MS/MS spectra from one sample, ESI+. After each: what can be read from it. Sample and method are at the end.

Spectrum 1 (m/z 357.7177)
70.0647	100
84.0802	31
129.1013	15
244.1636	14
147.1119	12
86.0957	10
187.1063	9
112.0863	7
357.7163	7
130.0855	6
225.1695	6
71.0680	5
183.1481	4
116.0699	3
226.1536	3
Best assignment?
Fragments with one fitting formula: 147.1119 C6H15N2O2+, 130.0855 C6H12NO2+, 129.1013 C6H13N2O+, 86.0957 C5H12N+, 84.0802 C5H10N+, 70.0647 C4H8N+. Possible markers: 84.0802 (lysine or pipecolate immonium), 70.0647 (proline immonium). Formula: undetermined. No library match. Retention 85 s.

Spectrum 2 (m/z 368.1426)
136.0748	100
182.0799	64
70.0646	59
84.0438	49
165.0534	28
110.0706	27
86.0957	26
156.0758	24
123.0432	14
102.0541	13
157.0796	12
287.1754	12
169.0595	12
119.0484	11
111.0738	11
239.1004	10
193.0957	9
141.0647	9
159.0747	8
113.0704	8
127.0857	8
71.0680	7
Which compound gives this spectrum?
[M+H]+ of C16H21N3O7; probably Glu-Gly-Tyr, NC(CCC(=O)O)C(=O)NCC(=O)NC(Cc1ccc(O)cc1)C(=O)O or a near isomer. Retention 89 s.
Annotated peaks: 70.0646 = C4H8N+; 84.0438 = C4H6NO+; 86.0957 = C5H12N+; 102.0541 = C4H8NO2+; 110.0706 = C5H8N3+; 113.0704 = C5H9N2O+; 119.0484 = C8H7O+; 123.0432 = C7H7O2+; 127.0857 = C6H11N2O+; 136.0748 = C8H10NO+; 141.0647 = C6H9N2O2+; 156.0758 = C6H10N3O2+; 159.0747 = C6H11N2O3+; 165.0534 = C9H9O3+; 169.0595 = C7H9N2O3+; 182.0799 = C9H12NO3+; 193.0957 = C10H13N2O2+; 239.1004 = C11H15N2O4+
Structure candidates for C16H21N3O7 [M+H]+, most likely first: Glu-Gly-Tyr, NC(CCC(=O)O)C(=O)NCC(=O)NC(Cc1ccc(O)cc1)C(=O)O: 0.71; other: 0.29

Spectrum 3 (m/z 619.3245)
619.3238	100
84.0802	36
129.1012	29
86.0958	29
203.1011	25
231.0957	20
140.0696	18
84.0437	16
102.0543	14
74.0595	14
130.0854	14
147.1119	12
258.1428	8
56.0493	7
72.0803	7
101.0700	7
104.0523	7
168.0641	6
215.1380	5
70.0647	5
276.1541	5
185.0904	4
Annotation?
C26H47N6O11+; most likely C26H46N6O11 as [M+H]+. No structure assigned. Retention 90 s.
Annotated peaks: 56.0493 = C3H6N+; 70.0647 = C4H8N+; 72.0803 = C4H10N+; 74.0595 = C3H8NO+; 84.0437 = C4H6NO+; 84.0802 = C5H10N+; 86.0958 = C5H12N+; 101.0700 = C4H9N2O+; 102.0543 = C4H8NO2+; 129.1012 = C6H13N2O+; 130.0854 = C6H12NO2+; 140.0696 = C7H10NO2+; 147.1119 = C6H15N2O2+; 168.0641 = C8H10NO3+; 185.0904 = C8H13N2O3+; 203.1011 = C8H15N2O4+; 215.1380 = C10H19N2O3+; 231.0957 = C9H15N2O5+; 258.1428 = C11H20N3O4+; 276.1541 = C11H22N3O5+; 619.3238 = C26H47N6O11+ (precursor)
Structure candidates for C26H46N6O11 [M+H]+, most likely first: CC(C)CC(NC(=O)C(CCC(=O)O)NC(=O)C(N)C(C)O)C(=O)NC(CCC(=O)O)C(=O)NC(CCCCN)C(=O)O (in silico): 0.14; other: 0.86

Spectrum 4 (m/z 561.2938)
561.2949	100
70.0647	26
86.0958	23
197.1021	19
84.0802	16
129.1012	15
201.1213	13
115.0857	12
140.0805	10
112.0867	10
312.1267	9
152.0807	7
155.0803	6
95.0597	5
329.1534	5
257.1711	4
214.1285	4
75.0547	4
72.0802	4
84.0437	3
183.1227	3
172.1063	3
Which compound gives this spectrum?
Fragments with one fitting formula: 172.1063 C7H14N3O2+, 152.0807 C7H10N3O+, 140.0805 C6H10N3O+, 115.0857 C5H11N2O+, 95.0597 C5H7N2+, 86.0958 C5H12N+, 84.0802 C5H10N+, 84.0437 C4H6NO+, 75.0547 C2H7N2O+, 72.0802 C4H10N+, 70.0647 C4H8N+. Possible markers: 86.0958 (leucine or isoleucine immonium), 84.0802 (lysine or pipecolate immonium), 70.0647 (proline immonium). Formula: undetermined. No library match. Retention 90 s.

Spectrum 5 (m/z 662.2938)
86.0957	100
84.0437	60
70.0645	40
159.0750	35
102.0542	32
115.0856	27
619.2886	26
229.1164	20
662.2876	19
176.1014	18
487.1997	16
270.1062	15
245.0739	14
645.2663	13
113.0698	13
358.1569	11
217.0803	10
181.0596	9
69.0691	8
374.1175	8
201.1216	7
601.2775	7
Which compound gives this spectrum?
Precursor loses NH3 to 645.2663, HNCO to 619.2886. Ranked ion formulas (unconfirmed): C25H48N3O17+, score 0.53. If C25H48N3O17+: main product ions: 645.2663 C25H45N2O17+, 619.2886 C24H47N2O16+, 601.2775 C24H45N2O15+, 487.1997 C19H35O14+, 358.1569 C15H24N3O7+, 270.1062 C11H16N3O5+, 245.0739 C9H13N2O6+, 229.1164 C10H17N2O4+, 217.0803 C8H13N2O5+, 201.1216 C9H17N2O3+, 181.0596 C8H9N2O3+, 176.1014 C6H14N3O3+, 159.0750 C6H11N2O3+, 115.0856 C5H11N2O+, 113.0698 C5H9N2O+, 102.0542 C4H8NO2+, 86.0957 C5H12N+, 84.0437 C4H6NO+, 70.0645 C4H8N+, 69.0691 C5H9+. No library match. Retention 93 s.

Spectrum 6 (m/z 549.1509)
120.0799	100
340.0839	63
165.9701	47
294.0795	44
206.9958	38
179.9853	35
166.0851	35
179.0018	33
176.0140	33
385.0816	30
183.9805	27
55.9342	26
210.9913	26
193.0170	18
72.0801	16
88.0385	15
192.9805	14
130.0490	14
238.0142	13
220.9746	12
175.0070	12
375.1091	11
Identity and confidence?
Fragments with one fitting formula: 130.0490 C5H8NO3+, 120.0799 C8H10N+, 88.0385 C3H6NO2+, 72.0801 C4H10N+. Possible markers: 120.0799 (phenylalanine immonium). Formula: undetermined. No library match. Retention 95 s.

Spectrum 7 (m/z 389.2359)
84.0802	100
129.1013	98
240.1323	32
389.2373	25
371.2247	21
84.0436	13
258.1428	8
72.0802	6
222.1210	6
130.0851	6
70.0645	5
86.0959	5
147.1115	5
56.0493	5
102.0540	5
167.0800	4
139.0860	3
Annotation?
[M+H]+ of C17H32N4O6; a weak lead is Glu-Lys-Leu, CC(C)CC(NC(=O)C(CCCCN)NC(=O)C(N)CCC(=O)O)C(=O)O or something close to it. Class: Polypeptides. Retention 95 s.
Annotated peaks: 56.0493 = C3H6N+; 70.0645 = C4H8N+; 72.0802 = C4H10N+; 84.0436 = C4H6NO+; 84.0802 = C5H10N+; 86.0959 = C5H12N+; 102.0540 = C4H8NO2+; 129.1013 = C6H13N2O+; 130.0851 = C6H12NO2+; 147.1115 = C6H15N2O2+; 167.0800 = C8H11N2O2+; 240.1323 = C11H18N3O3+; 258.1428 = C11H20N3O4+; 371.2247 = C17H31N4O5+ (H2O lost); 389.2373 = C17H33N4O6+ (precursor)
Structure candidates for C17H32N4O6 [M+H]+, most likely first: Glu-Lys-Leu, CC(C)CC(NC(=O)C(CCCCN)NC(=O)C(N)CCC(=O)O)C(=O)O: 0.15; Glu-Lys-Ile, CCC(C)C(NC(=O)C(CCCCN)NC(=O)C(N)CCC(=O)O)C(=O)O: 0.05; other: 0.80

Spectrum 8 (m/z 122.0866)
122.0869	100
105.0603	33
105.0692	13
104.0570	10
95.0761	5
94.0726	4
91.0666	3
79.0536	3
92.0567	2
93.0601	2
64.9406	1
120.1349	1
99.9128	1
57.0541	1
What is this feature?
Precursor loses NH3 to 105.0603, HCN to 95.0761. Formula: undetermined. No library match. Retention 102 s.

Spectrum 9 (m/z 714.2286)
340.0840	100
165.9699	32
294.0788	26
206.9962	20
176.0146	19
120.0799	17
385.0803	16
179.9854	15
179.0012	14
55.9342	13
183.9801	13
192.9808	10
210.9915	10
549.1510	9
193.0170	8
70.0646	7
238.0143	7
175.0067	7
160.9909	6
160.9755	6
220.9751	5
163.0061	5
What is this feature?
Fragments with one fitting formula: 120.0799 C8H10N+, 70.0646 C4H8N+. Possible markers: 120.0799 (phenylalanine immonium). Formula: undetermined. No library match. Retention 103 s.

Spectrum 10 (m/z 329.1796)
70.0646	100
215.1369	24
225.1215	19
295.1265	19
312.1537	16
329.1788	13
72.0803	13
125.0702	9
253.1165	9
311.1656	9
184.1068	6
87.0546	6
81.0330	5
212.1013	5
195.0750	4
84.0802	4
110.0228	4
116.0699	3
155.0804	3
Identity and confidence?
[M+H]+ of C14H24N4O5; probably Asn-Pro-Val, CC(C)C(NC(=O)C1CCCN1C(=O)C(N)CC(N)=O)C(=O)O or a near isomer. Retention 114 s.
Annotated peaks: 70.0646 = C4H8N+; 72.0803 = C4H10N+; 81.0330 = C5H5O+; 84.0802 = C5H10N+; 87.0546 = C3H7N2O+; 125.0702 = C6H9N2O+; 184.1068 = C8H14N3O2+; 195.0750 = C9H11N2O3+; 212.1013 = C9H14N3O3+; 215.1369 = C10H19N2O3+; 225.1215 = C11H17N2O3+; 253.1165 = C12H17N2O4+ (C2H8N2O lost); 312.1537 = C14H22N3O5+ (NH3 lost); 329.1788 = C14H25N4O5+ (precursor)
Structure candidates for C14H24N4O5 [M+H]+, most likely first: Asn-Pro-Val, CC(C)C(NC(=O)C1CCCN1C(=O)C(N)CC(N)=O)C(=O)O: 0.71; other: 0.29

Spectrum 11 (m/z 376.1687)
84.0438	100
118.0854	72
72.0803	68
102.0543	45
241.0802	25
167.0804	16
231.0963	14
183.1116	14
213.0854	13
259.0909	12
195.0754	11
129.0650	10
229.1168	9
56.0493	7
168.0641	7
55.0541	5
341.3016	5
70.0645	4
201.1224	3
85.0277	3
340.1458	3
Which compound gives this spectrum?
[M+H]+ of C15H25N3O8; a weak lead is Glu-Glu-Val, CC(C)C(NC(=O)C(CCC(=O)O)NC(=O)C(N)CCC(=O)O)C(=O)O or something close to it. Class: Polypeptides. Retention 115 s.
Annotated peaks: 55.0541 = C4H7+; 56.0493 = C3H6N+; 70.0645 = C4H8N+; 72.0803 = C4H10N+; 84.0438 = C4H6NO+; 102.0543 = C4H8NO2+; 118.0854 = C5H12NO2+; 129.0650 = C5H9N2O2+; 167.0804 = C8H11N2O2+; 168.0641 = C8H10NO3+; 183.1116 = C9H15N2O2+; 195.0754 = C9H11N2O3+; 213.0854 = C9H13N2O4+; 229.1168 = C10H17N2O4+; 231.0963 = C9H15N2O5+; 241.0802 = C10H13N2O5+; 259.0909 = C10H15N2O6+
Structure candidates for C15H25N3O8 [M+H]+, most likely first: Glu-Glu-Val, CC(C)C(NC(=O)C(CCC(=O)O)NC(=O)C(N)CCC(=O)O)C(=O)O: 0.59; other: 0.41

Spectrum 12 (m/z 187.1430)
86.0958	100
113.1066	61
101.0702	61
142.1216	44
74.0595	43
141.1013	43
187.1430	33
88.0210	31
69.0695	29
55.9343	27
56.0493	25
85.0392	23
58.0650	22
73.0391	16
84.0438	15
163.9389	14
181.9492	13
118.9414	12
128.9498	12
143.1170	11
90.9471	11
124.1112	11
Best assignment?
Best ion formula, uncertain: C9H19N2O2+. Possibly formed in the source. Retention 135 s.
Annotated peaks: 56.0493 = C3H6N+; 58.0650 = C3H8N+; 69.0695 = C5H9+; 73.0391 = C2H5N2O+; 74.0595 = C3H8NO+; 84.0438 = C4H6NO+; 85.0392 = C3H5N2O+; 86.0958 = C5H12N+; 101.0702 = C4H9N2O+ (C5H10O lost); 113.1066 = C6H13N2+ (C3H6O2 lost); 124.1112 = C8H14N+ (CH5NO2 lost); 141.1013 = C7H13N2O+ (C2H6O lost); 142.1216 = C8H16NO+ (CH3NO lost); 143.1170 = C7H15N2O+ (C2H4O lost); 187.1430 = C9H19N2O2+ (precursor)

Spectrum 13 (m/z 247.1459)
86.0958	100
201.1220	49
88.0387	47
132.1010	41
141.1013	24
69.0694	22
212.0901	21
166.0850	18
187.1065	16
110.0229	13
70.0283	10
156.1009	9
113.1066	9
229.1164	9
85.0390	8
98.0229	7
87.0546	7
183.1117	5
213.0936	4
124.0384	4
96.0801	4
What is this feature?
C10H20N3O4+; most likely C10H19N3O4 as [M+H]+. No structure assigned. What was isolated is the M+1 isotope of that ion. Retention 135 s.

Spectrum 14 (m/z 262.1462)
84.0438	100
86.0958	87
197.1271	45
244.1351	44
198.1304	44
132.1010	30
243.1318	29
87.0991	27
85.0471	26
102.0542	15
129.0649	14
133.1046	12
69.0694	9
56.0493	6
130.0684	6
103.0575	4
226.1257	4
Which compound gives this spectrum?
C11H21N2O5+; most likely C11H20N2O5 as [M+H]+. No structure assigned. Class: Carboxylic acids and derivatives. What was isolated is the M+1 isotope of that ion. Retention 137 s.

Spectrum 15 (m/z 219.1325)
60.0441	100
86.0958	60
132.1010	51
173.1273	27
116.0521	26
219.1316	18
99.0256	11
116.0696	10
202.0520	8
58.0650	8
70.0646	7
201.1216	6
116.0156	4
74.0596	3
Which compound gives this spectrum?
C9H19N2O4+; most likely C9H18N2O4 as [M+H]+. No structure assigned. Retention 138 s.
Annotated peaks: 58.0650 = C3H8N+; 60.0441 = C2H6NO+; 70.0646 = C4H8N+; 86.0958 = C5H12N+; 116.0696 = C5H10NO2+; 132.1010 = C6H14NO2+ (C3H5NO2 lost); 173.1273 = C8H17N2O2+ (CH2O2 lost); 201.1216 = C9H17N2O3+ (H2O lost); 219.1316 = C9H19N2O4+ (precursor)
Structure candidates for C9H18N2O4 [M+H]+, most likely first: Serylleucine, CC(C)CC(NC(=O)C(N)CO)C(=O)O: 0.30; Ser-Ile, CCC(C)C(NC(=O)C(N)CO)C(=O)O: 0.13; other: 0.57

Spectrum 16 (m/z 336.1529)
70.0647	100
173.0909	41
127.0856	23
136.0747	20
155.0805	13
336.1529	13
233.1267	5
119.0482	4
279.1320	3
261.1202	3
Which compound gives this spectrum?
[M+H]+ of C16H21N3O5; probably Tyr-Pro-Gly, NC(Cc1ccc(O)cc1)C(=O)N1CCCC1C(=O)NCC(=O)O or a near isomer. Retention 138 s.
Annotated peaks: 70.0647 = C4H8N+; 119.0482 = C8H7O+; 127.0856 = C6H11N2O+; 136.0747 = C8H10NO+; 155.0805 = C7H11N2O2+; 173.0909 = C7H13N2O3+; 233.1267 = C13H17N2O2+; 336.1529 = C16H22N3O5+ (precursor)
Structure candidates for C16H21N3O5 [M+H]+, most likely first: Tyr-Pro-Gly, NC(Cc1ccc(O)cc1)C(=O)N1CCCC1C(=O)NCC(=O)O: 0.72; other: 0.28

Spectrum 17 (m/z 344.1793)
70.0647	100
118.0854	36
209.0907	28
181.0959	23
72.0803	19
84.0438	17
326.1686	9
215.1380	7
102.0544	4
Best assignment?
[M+H]+ of C15H25N3O6; a weak lead is Glu-Val-Pro, CC(C)C(NC(=O)C(N)CCC(=O)O)C(=O)N1CCCC1C(=O)O or something close to it. Retention 143 s.
Annotated peaks: 70.0647 = C4H8N+; 72.0803 = C4H10N+; 84.0438 = C4H6NO+; 118.0854 = C5H12NO2+; 181.0959 = C9H13N2O2+; 209.0907 = C10H13N2O3+; 215.1380 = C10H19N2O3+; 326.1686 = C15H24N3O5+ (H2O lost)
Structure candidates for C15H25N3O6 [M+H]+, most likely first: Glu-Pro-Val, CC(C)C(NC(=O)C1CCCN1C(=O)C(N)CCC(=O)O)C(=O)O: 0.25; Glu-Val-Pro, CC(C)C(NC(=O)C(N)CCC(=O)O)C(=O)N1CCCC1C(=O)O: 0.12; other: 0.63

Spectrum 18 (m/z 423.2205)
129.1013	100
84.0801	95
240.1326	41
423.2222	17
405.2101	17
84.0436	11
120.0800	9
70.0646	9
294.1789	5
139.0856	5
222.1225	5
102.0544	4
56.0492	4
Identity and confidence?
[M+H]+ of C20H30N4O6; probably Glu-Lys-Phe, NCCCCC(NC(=O)C(N)CCC(=O)O)C(=O)NC(Cc1ccccc1)C(=O)O or a near isomer. Class: Polypeptides. Retention 144 s.
Annotated peaks: 70.0646 = C4H8N+; 84.0436 = C4H6NO+; 84.0801 = C5H10N+; 120.0800 = C8H10N+; 129.1013 = C6H13N2O+; 139.0856 = C7H11N2O+; 222.1225 = C11H16N3O2+; 240.1326 = C11H18N3O3+; 294.1789 = C15H24N3O3+; 405.2101 = C20H29N4O5+ (H2O lost); 423.2222 = C20H31N4O6+ (precursor)
Structure candidates for C20H30N4O6 [M+H]+, most likely first: Glu-Lys-Phe, NCCCCC(NC(=O)C(N)CCC(=O)O)C(=O)NC(Cc1ccccc1)C(=O)O: 0.75; other: 0.25

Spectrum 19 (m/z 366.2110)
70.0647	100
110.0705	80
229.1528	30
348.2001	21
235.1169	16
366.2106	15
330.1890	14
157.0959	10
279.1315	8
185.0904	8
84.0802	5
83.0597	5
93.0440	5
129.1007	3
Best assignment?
C17H28N5O4+; most likely C17H27N5O4 as [M+H]+. No structure assigned. Retention 149 s.
Annotated peaks: 70.0647 = C4H8N+; 83.0597 = C4H7N2+; 84.0802 = C5H10N+; 93.0440 = C5H5N2+; 110.0705 = C5H8N3+; 157.0959 = C7H13N2O2+; 185.0904 = C8H13N2O3+; 229.1528 = C11H21N2O3+; 235.1169 = C11H15N4O2+; 279.1315 = C14H19N2O4+ (C3H9N3 lost); 330.1890 = C17H24N5O2+ (2 H2O lost); 348.2001 = C17H26N5O3+ (H2O lost); 366.2106 = C17H28N5O4+ (precursor)
Structure candidates for C17H27N5O4 [M+H]+, most likely first: CC(C)CC(NC(=O)C1CCCN1C(=O)C(N)Cc1cnc[nH]1)C(=O)O: 0.28; CCC(C)C(NC(=O)C1CCCN1C(=O)C(N)Cc1cnc[nH]1)C(=O)O: 0.17; other: 0.55

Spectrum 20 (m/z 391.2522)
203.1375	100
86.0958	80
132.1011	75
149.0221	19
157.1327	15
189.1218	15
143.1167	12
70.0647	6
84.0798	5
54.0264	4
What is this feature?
Ranked ion formulas (unconfirmed): C17H35N4O6+, score 0.87. If right, neutral C17H34N4O6, [M+H]+. If C17H35N4O6+: fragment formulas: 203.1375 C9H19N2O3+, 189.1218 C8H17N2O3+, 157.1327 C8H17N2O+, 149.0221 C8H5O3+, 143.1167 C7H15N2O+, 132.1011 C6H14NO2+, 86.0958 C5H12N+, 84.0798 C5H10N+, 70.0647 C4H8N+. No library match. Retention 154 s.

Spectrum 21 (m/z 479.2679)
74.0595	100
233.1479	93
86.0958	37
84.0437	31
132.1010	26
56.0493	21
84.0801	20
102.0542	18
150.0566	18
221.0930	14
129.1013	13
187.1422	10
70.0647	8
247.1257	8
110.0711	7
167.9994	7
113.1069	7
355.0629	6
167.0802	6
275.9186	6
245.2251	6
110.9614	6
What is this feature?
Fragments with one fitting formula: 132.1010 C6H14NO2+, 129.1013 C6H13N2O+, 113.1069 C6H13N2+, 102.0542 C4H8NO2+, 86.0958 C5H12N+, 84.0801 C5H10N+, 84.0437 C4H6NO+, 74.0595 C3H8NO+, 70.0647 C4H8N+, 56.0493 C3H6N+. Possible markers: 86.0958 (leucine or isoleucine immonium), 84.0801 (lysine or pipecolate immonium), 84.0437 (glutamate or glutamine fragment). Ranked ion formulas (unconfirmed): C20H39N4O9+, score 0.15. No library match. Retention 160 s.

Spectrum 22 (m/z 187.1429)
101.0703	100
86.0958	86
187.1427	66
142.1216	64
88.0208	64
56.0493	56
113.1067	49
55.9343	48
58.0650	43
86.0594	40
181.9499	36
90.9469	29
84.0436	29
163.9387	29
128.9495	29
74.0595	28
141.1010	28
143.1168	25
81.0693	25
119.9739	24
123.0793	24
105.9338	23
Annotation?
Best ion formula, uncertain: C9H19N2O2+. Possibly formed in the source. Retention 160 s.
Annotated peaks: 56.0493 = C3H6N+; 58.0650 = C3H8N+; 74.0595 = C3H8NO+; 81.0693 = C6H9+; 84.0436 = C4H6NO+; 86.0594 = C4H8NO+; 86.0958 = C5H12N+; 101.0703 = C4H9N2O+ (C5H10O lost); 113.1067 = C6H13N2+ (C3H6O2 lost); 123.0793 = C8H11O+ (CH8N2O lost); 141.1010 = C7H13N2O+ (C2H6O lost); 142.1216 = C8H16NO+ (CH3NO lost); 143.1168 = C7H15N2O+ (C2H4O lost); 187.1427 = C9H19N2O2+ (precursor)

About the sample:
Organism or sample type: Homo sapiens
Mass spectrometer: Q Exactive
Clinical group: cystic fibrosis
Treatment: before Trikafta
Project: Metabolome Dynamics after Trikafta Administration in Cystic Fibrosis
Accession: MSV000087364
